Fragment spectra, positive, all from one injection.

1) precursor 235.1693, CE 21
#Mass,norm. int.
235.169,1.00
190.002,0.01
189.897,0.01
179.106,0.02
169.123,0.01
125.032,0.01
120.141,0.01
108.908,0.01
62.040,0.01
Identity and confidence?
Ion C15H23O2+, likely [M+H]+ of C15H22O2; structure open. Elutes at 1070 s.

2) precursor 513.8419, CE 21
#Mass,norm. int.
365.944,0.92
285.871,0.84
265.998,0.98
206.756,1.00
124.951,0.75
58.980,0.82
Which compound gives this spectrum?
Reads as inorganic or metal-containing ion. (p = 0.65). Elutes at 1071 s.

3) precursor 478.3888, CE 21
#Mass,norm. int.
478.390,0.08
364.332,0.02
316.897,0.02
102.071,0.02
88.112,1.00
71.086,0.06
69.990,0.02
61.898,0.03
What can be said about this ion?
Tentative composition C29H52NO4+. (p = 0.68). Elutes at 1072 s.
Assigned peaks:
m/z 478.390 C29H52NO4+ precursor
m/z 88.112 C5H14N+
m/z 71.086 C5H11+

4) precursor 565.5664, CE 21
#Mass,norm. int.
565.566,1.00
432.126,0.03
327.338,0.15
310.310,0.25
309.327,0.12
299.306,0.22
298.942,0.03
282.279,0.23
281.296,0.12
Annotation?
[M+H]+ of C36H72N2O2; probably N-[2-(hexadecanoylamino)ethyl]octadecanamide, CCCCCCCCCCCCCCCCCC(=O)NCCNC(=O)CCCCCCCCCCCCCCC or a near isomer. Likely class: Fatty Acyls. (p = 0.73). Elutes at 1072 s.
Structure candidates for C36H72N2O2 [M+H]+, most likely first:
N-[2-(hexadecanoylamino)ethyl]octadecanamide, CCCCCCCCCCCCCCCCCC(=O)NCCNC(=O)CCCCCCCCCCCCCCC (73%)
not listed (27%)
Assigned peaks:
m/z 565.566 C36H73N2O2+ precursor
m/z 327.338 C20H43N2O+
m/z 310.310 C20H40NO+
m/z 309.327 C20H41N2+
m/z 299.306 C18H39N2O+
m/z 282.279 C18H36NO+

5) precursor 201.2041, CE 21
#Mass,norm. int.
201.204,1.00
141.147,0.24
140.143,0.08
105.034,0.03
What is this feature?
The ion is C12H26NO+. The selected precursor is its M+1 isotope peak. Elutes at 1073 s.

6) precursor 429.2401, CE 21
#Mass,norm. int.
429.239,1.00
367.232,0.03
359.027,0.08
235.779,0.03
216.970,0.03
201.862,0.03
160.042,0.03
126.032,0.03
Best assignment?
Reads as siloxane background ion. This scan alone may not settle the call. (p = 0.93). Elutes at 1073 s.

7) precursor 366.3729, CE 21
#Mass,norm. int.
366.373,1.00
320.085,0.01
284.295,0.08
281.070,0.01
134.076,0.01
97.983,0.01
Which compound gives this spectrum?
Tentative composition C24H48NO+. (p = 0.89). Elutes at 1073 s.
Structure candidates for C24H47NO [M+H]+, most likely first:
N-cyclohexyloctadecanamide, CCCCCCCCCCCCCCCCCC(=O)NC1CCCCC1 (11%)
not listed (89%)
Assigned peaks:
m/z 366.373 C24H48NO+ precursor
m/z 284.295 C18H38NO+ loss of C6H10

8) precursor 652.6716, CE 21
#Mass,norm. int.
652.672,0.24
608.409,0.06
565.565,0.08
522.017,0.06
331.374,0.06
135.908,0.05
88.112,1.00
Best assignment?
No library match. Candidate ion formulas, none certain: C41H86N3O2+ 0.25. Elutes at 1073 s.

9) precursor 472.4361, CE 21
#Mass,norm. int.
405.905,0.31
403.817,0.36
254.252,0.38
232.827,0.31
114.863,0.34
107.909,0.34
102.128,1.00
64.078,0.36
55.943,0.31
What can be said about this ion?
Tentative composition C28H58NO4+. Much of the strong signal is not assigned to this ion. Elutes at 1074 s.

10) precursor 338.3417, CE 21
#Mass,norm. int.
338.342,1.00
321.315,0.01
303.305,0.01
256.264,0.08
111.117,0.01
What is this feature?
Ion C22H44NO+, likely [M+H]+ of C22H43NO; structure open. (p = 0.87). Elutes at 1074 s.
Assigned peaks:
m/z 338.342 C22H44NO+ precursor
m/z 321.315 C22H41O+ loss of NH3
m/z 303.305 C22H39+ loss of H2O + NH3
m/z 256.264 C16H34NO+ loss of C6H10
m/z 111.117 C8H15+

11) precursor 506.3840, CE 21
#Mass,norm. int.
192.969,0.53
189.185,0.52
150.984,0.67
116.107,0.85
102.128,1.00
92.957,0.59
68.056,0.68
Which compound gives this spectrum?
Tentative composition C30H52NO5+. Much of the strong signal is not assigned to this ion. Elutes at 1074 s.

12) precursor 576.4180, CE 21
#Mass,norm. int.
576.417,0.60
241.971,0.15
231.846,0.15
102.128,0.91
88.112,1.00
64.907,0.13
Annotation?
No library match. No confident formula. Elutes at 1074 s.

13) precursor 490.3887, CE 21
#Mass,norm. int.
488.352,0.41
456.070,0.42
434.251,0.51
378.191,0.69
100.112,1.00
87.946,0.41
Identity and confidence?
Tentative composition C30H52NO4+. This scan alone may not settle the call. Much of the strong signal is not assigned to this ion. Elutes at 1075 s.

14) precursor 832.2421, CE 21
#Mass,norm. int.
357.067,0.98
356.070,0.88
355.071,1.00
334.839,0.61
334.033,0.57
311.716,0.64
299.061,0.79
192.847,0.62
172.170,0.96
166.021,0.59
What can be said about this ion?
Reads as siloxane background ion. This scan alone may not settle the call. (p = 0.93). Elutes at 1075 s.

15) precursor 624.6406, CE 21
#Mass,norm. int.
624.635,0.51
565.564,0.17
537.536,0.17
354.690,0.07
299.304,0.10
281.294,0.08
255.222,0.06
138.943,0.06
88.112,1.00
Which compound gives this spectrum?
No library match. Candidate ion formulas, none certain: C39H82N3O2+ 0.14. Elutes at 1075 s.

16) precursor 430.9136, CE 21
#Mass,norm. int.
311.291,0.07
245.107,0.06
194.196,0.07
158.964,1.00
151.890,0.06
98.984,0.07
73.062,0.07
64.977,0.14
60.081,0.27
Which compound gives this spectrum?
Reads as inorganic or metal-containing ion. (p = 0.80) The spectrum may be mixed. Elutes at 1075 s.

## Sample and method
Organism or sample type: Homo sapiens; human cytomegalovirus
Acquired on: Thermo Orbitrap Exploris 240
Sample metadata: treatment: HCMV infection with phosphonoacetic acid; material: cultured primary fibroblast cells; method: positive mode, reversed phase C18; time: 72 hours post infection; dose: 100 ug/mL; strain: primary human foreskin fibroblasts (HFF)
Data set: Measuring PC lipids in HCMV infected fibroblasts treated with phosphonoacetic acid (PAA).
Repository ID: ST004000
